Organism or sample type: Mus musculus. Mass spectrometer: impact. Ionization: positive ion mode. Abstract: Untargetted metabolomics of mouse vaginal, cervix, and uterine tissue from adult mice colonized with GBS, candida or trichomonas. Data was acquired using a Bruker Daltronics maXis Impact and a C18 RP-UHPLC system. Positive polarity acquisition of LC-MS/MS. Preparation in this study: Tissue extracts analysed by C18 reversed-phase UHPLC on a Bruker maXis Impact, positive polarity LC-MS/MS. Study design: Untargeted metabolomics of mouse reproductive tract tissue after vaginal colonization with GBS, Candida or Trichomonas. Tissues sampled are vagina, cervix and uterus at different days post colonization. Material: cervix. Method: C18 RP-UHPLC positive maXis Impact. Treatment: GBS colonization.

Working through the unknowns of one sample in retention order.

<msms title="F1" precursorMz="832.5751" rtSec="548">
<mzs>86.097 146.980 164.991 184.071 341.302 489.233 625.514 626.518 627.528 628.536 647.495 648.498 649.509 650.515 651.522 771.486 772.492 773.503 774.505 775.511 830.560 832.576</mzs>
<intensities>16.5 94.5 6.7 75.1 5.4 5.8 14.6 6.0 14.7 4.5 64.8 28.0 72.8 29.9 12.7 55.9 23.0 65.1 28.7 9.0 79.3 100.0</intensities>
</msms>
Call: Neutral losses: C3H9N to 773.503. Small ions: 86.097 C5H12N+. No confident formula. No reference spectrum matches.

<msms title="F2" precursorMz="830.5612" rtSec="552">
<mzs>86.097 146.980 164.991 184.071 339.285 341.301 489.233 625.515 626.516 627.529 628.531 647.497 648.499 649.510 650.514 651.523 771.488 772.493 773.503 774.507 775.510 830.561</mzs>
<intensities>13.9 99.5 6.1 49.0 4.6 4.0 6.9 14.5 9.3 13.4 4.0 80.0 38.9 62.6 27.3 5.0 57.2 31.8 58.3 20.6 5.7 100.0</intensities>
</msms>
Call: Neutral losses: C3H9N to 771.488. Small ions: 86.097 C5H12N+. No confident formula. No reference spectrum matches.

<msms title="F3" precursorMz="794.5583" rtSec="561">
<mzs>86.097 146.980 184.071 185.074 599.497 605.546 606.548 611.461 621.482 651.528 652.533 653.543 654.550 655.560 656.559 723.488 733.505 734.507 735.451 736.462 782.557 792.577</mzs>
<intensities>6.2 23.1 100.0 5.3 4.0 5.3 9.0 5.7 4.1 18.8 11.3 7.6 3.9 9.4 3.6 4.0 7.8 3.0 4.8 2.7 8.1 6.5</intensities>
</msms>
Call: Best ion formula, uncertain: C45H79NO8P+. The selected precursor is its M+2 isotope peak.

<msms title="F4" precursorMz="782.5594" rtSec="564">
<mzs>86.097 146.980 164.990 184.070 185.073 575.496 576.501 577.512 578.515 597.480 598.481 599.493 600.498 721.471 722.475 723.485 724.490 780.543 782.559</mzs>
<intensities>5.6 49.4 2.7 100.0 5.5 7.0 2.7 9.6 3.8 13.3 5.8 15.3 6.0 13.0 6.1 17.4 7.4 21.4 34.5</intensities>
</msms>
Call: Best ion formula, uncertain: C42H80NNaO8P+. The selected precursor is its M+2 isotope peak. Confidence 0.64.

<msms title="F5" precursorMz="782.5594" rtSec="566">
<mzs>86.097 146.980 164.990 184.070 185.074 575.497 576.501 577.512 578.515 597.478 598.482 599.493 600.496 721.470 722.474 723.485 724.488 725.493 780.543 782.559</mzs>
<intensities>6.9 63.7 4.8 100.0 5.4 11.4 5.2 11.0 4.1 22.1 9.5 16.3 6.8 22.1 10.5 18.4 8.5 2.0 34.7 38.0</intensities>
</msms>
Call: Neutral losses: C3H9N to 723.485. Small ions: 86.097 C5H12N+. No confident formula. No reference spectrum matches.

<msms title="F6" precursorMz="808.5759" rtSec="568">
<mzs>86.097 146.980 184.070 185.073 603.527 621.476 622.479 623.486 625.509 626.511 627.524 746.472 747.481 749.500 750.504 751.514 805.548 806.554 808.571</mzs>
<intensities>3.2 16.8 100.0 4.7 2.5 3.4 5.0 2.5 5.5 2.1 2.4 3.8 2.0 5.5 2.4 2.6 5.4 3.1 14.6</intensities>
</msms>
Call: Best ion formula, uncertain: C46H81NO8P+. The selected precursor is its M+2 isotope peak.

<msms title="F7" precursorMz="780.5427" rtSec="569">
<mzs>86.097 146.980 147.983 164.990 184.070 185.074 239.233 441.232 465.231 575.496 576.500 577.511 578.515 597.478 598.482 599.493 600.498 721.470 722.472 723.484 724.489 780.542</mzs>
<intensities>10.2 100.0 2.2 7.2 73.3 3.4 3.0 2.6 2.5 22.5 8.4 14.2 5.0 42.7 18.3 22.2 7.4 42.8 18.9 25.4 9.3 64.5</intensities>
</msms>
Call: Neutral losses: C3H9N to 721.470. Small ions: 86.097 C5H12N+. No confident formula. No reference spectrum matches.

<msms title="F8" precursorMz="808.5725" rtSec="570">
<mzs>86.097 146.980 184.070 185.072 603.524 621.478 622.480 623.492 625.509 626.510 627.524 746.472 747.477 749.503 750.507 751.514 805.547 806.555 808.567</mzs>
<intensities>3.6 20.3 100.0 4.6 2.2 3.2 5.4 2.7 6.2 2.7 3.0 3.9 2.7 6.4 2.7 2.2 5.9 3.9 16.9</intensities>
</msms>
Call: Best ion formula, uncertain: C46H81NO8P+. The selected precursor is its M+2 isotope peak.

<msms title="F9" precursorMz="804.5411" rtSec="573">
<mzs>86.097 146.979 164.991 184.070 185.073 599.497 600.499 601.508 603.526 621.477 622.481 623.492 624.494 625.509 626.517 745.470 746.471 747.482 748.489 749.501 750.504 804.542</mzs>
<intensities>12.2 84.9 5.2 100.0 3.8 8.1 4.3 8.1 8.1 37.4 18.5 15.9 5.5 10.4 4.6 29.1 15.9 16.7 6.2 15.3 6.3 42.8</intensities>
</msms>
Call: Neutral losses: C3H9N to 745.470. Small ions: 86.097 C5H12N+. No confident formula. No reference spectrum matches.

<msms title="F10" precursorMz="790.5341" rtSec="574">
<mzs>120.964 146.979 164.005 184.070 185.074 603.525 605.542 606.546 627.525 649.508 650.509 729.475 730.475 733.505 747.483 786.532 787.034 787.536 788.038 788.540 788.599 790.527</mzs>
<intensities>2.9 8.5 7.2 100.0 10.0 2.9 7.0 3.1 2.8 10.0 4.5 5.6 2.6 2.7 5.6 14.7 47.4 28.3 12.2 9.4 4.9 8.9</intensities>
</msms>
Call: Best ion formula, uncertain: C45H77NO8P+. This scan alone may not settle the call.

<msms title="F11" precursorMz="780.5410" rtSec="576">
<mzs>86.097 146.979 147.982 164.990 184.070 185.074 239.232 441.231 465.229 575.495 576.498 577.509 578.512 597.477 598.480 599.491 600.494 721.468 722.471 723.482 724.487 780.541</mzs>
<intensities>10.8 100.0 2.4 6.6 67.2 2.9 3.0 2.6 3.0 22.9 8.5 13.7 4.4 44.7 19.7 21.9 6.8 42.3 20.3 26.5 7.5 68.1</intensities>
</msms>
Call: Neutral losses: C3H9N to 721.468. Small ions: 86.097 C5H12N+. No confident formula. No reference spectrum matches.

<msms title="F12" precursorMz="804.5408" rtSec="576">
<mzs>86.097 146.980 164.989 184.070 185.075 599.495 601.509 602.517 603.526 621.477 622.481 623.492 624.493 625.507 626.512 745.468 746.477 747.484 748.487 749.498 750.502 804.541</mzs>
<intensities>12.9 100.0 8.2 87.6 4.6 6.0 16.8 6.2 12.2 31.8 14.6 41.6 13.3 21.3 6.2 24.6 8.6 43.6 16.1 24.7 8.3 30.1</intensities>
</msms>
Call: Neutral losses: C3H9N to 745.468. Small ions: 86.097 C5H12N+. No confident formula. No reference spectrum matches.

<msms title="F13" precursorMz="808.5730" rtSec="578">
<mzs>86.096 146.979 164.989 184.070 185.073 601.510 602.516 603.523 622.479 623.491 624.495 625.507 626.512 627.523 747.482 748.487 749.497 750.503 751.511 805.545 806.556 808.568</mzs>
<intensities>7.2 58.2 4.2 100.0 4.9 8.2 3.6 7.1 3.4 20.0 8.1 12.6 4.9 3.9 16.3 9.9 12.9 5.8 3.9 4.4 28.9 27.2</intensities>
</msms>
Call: Best ion formula, uncertain: C46H81NO8P+. The selected precursor is its M+2 isotope peak.

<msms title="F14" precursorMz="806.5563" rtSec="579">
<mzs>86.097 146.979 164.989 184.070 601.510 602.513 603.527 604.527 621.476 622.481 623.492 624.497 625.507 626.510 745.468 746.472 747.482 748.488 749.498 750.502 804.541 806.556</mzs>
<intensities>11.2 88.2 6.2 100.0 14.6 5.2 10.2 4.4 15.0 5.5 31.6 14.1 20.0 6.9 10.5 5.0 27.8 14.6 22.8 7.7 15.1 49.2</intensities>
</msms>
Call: Best ion formula, uncertain: C46H79NO8P+. The selected precursor is its M+2 isotope peak.

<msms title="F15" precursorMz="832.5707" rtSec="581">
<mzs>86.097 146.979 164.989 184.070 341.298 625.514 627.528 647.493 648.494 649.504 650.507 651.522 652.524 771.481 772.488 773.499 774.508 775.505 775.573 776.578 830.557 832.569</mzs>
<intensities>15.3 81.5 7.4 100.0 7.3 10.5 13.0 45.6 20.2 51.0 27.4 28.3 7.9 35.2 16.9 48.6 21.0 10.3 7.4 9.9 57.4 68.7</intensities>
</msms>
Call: Neutral losses: C3H9N to 773.499. Small ions: 86.097 C5H12N+. Commonly read as 86.097 (leucine or isoleucine immonium), though other structures fit. No confident formula. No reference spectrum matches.
